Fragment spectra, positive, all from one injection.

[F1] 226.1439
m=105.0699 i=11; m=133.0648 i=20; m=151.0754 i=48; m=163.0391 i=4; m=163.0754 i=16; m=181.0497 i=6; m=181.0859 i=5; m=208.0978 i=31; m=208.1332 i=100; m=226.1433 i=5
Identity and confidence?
Low-mass fragments fit 105.0699 C8H9+. tR 73 s.

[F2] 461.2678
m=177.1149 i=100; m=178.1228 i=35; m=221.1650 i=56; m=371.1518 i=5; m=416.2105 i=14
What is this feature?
Not annotated. tR 111 s.

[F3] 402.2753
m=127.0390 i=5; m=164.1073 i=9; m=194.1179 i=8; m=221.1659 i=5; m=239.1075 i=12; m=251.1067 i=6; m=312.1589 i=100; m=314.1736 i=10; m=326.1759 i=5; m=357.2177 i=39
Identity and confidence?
Low-mass fragments fit 164.1073 C10H14NO+. tR 103 s.

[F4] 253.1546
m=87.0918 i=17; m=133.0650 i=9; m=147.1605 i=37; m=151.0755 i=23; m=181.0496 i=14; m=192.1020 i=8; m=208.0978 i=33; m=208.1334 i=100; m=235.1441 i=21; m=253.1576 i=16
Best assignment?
Low-mass fragments fit 147.1605 C6H19N4+, 87.0918 C4H11N2+. tR 92 s.

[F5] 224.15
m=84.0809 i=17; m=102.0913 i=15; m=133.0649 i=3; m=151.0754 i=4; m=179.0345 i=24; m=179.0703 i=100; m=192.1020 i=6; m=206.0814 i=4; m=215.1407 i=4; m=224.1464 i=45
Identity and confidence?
Low-mass fragments fit 102.0913 C5H12NO+. tR 61 s.

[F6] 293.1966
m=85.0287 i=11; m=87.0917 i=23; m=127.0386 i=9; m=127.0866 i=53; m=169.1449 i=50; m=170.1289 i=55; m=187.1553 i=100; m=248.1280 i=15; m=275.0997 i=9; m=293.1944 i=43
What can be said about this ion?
Low-mass fragments fit 170.1289 C8H16N3O+, 169.1449 C8H17N4+, 87.0917 C4H11N2+, 85.0287 C4H5O2+. tR 57 s.

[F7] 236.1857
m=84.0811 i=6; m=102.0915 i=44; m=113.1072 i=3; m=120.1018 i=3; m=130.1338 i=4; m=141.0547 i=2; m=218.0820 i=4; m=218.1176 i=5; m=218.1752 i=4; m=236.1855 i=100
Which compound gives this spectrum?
Low-mass fragments fit 130.1338 C6H16N3+, 120.1018 C5H14NO2+, 113.1072 C6H13N2+, 102.0915 C5H12NO+. tR 84 s.

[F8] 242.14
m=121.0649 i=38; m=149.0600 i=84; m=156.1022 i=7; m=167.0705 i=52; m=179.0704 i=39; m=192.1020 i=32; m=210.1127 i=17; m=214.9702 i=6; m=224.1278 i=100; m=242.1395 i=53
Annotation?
Low-mass fragments fit 156.1022 C8H14NO2+, 121.0649 C8H9O+. tR 97 s.

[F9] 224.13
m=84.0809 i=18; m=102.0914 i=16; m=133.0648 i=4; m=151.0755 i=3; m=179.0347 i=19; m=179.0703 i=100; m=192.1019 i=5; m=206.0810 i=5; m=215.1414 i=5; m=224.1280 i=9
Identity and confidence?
Low-mass fragments fit 102.0914 C5H12NO+, 84.0809 C5H10N+. tR 59 s.

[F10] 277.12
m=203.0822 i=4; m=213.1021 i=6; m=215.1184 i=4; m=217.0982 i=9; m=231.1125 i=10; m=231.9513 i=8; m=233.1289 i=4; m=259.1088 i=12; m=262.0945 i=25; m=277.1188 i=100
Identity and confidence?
Unassigned. tR 124 s.

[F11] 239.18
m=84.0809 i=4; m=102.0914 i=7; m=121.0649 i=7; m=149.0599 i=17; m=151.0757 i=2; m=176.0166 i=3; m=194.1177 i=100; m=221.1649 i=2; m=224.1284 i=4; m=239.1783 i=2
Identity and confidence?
Unassigned. tR 69 s.

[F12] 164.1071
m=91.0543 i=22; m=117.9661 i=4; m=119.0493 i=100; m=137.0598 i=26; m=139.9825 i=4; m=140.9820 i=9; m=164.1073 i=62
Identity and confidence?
Low-mass fragments fit 91.0543 C7H7+. tR 78 s.

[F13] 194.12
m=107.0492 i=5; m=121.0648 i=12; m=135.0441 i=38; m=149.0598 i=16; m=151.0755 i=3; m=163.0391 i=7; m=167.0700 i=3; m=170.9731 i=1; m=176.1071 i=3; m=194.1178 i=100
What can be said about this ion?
No confident match or formula. tR 118 s.

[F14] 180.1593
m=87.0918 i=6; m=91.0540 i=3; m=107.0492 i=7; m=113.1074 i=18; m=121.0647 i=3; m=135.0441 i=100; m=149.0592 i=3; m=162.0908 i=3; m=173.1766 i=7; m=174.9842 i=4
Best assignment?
No confident match or formula. tR 120 s.

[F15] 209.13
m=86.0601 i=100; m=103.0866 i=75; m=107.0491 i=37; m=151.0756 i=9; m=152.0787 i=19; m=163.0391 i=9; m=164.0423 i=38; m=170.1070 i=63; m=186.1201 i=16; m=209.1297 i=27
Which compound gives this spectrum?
Low-mass fragments fit 103.0866 C4H11N2O+, 86.0601 C4H8NO+. tR 115 s.

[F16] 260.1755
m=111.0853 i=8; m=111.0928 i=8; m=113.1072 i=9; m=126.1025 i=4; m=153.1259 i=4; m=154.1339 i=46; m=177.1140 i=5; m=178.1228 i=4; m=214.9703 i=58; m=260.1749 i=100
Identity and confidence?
Low-mass fragments fit 154.1339 C8H16N3+, 126.1025 C6H12N3+, 113.1072 C6H13N2+. tR 74 s.

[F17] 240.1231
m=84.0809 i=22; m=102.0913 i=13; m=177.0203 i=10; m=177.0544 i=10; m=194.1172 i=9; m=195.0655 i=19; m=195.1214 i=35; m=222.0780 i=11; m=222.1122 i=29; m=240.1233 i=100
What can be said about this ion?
Low-mass fragments fit 84.0809 C5H10N+. tR 121 s.

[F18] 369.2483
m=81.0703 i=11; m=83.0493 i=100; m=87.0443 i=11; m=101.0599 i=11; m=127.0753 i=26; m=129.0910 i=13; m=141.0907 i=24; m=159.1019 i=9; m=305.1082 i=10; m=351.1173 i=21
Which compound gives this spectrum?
Low-mass fragments fit 129.0910 C7H13O2+, 101.0599 C5H9O2+, 87.0443 C4H7O2+, 83.0493 C5H7O+, 81.0703 C6H9+. tR 116 s.

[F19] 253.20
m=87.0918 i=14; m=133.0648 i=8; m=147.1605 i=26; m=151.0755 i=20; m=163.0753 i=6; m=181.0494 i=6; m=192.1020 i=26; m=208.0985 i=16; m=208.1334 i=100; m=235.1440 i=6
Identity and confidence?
Low-mass fragments fit 147.1605 C6H19N4+, 87.0918 C4H11N2+. tR 82 s.

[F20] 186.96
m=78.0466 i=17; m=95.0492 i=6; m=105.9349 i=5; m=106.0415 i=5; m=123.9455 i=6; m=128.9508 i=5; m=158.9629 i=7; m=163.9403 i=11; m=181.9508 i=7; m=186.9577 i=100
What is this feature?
Unassigned. tR 103 s.

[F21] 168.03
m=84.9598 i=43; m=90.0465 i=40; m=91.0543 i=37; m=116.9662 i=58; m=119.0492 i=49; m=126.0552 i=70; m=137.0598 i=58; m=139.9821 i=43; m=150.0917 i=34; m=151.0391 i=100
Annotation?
No annotation. tR 69 s.

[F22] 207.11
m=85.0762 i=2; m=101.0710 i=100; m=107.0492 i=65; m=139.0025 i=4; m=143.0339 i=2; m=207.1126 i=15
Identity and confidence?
Low-mass fragments fit 101.0710 C4H9N2O+. tR 73 s.

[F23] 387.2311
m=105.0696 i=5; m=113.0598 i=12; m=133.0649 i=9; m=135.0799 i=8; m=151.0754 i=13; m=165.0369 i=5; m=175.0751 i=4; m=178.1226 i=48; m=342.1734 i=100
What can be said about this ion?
Low-mass fragments fit 113.0598 C6H9O2+. tR 116 s.

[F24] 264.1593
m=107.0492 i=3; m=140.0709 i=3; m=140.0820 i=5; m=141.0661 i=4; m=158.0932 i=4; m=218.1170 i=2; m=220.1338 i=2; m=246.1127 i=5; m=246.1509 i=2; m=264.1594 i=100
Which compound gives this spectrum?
Low-mass fragments fit 140.0709 C7H10NO2+, 107.0492 C7H7O+. tR 91 s.

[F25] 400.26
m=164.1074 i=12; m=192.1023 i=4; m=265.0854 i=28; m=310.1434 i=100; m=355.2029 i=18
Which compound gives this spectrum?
Low-mass fragments fit 164.1074 C10H14NO+. tR 93 s.

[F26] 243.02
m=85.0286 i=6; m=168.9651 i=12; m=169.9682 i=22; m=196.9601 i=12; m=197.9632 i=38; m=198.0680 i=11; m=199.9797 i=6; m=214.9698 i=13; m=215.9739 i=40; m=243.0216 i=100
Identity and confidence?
No annotation. tR 57 s.

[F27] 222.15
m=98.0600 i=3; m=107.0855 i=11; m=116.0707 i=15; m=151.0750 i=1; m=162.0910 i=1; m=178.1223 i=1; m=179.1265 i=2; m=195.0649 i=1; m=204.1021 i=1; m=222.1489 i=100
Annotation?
Low-mass fragments fit 116.0707 C5H10NO2+, 107.0855 C8H11+, 98.0600 C5H8NO+. tR 58 s.

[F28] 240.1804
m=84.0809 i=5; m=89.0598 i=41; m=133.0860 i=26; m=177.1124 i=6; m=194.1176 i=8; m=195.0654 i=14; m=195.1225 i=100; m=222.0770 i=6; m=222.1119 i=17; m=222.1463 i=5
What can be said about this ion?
Not annotated. tR 112 s.

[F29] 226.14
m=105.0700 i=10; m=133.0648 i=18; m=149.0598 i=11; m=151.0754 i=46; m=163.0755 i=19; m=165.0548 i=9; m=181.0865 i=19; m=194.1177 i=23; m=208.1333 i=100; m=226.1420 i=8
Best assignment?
No confident match or formula. tR 115 s.

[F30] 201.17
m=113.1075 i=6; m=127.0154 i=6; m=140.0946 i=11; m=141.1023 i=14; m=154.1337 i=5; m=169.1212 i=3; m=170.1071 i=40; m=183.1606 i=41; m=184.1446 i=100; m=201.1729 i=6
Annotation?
Low-mass fragments fit 154.1337 C8H16N3+, 113.1075 C6H13N2+. tR 67 s.

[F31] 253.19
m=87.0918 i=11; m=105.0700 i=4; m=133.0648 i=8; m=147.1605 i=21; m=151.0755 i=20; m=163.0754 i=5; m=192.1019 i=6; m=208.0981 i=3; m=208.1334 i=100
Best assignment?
Low-mass fragments fit 147.1605 C6H19N4+, 87.0918 C4H11N2+. tR 66 s.

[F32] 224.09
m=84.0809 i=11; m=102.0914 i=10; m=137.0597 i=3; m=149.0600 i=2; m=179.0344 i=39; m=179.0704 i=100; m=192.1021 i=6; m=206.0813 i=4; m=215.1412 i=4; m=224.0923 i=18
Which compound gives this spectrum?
Low-mass fragments fit 102.0914 C5H12NO+, 84.0809 C5H10N+. tR 67 s.

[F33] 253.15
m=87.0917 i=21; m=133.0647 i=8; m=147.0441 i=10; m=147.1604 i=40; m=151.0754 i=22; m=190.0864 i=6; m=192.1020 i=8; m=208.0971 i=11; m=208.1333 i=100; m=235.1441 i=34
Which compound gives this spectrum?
Low-mass fragments fit 147.1604 C6H19N4+, 87.0917 C4H11N2+. tR 99 s.

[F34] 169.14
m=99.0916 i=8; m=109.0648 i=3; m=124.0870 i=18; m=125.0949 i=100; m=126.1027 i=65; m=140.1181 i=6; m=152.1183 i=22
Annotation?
Unknown. tR 72 s.

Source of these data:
Source given for the study: environmental samples
MS platform: Q Exactive
Preparation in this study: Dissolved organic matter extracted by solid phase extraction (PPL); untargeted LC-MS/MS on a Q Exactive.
Extract: solid phase extraction PPL
Material: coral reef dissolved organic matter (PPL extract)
Setting: coral reef incubation experiment
Data set: Coral reef DOM - REACTOME Hawaii 2017
Tags: Coral, Incubation, Marine DOM
